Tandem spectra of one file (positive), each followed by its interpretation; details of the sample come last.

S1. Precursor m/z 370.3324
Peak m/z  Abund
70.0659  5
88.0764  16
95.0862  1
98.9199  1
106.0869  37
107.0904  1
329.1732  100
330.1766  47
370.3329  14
Tentative composition C22H44NO3+. Much of the strong signal is not assigned to this ion. Eluted at 24.7 min.

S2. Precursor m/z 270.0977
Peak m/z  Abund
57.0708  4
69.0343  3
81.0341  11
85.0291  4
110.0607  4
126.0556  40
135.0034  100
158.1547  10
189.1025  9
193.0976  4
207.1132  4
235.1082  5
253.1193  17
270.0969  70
Small ions: 126.0556 C6H8NO2+, 81.0341 C5H5O+. No confident formula. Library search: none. Eluted at 24.8 min.

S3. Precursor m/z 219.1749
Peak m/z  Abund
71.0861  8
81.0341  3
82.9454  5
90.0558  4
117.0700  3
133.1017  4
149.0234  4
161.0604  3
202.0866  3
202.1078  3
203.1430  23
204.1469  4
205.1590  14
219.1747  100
Ion formula C15H23O+; adduct and structure open. Eluted at 24.8 min.

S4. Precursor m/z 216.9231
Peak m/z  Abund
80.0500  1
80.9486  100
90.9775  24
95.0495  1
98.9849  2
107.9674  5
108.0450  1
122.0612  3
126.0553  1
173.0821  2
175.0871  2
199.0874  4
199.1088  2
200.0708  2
Reads as salt cluster ion (C2H2O4ClNa4+). (p = 0.97). Eluted at 24.9 min.

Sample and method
Sample origin: Cyrtopodium glutiniferum
MS platform: Q Exactive Plus
Preparation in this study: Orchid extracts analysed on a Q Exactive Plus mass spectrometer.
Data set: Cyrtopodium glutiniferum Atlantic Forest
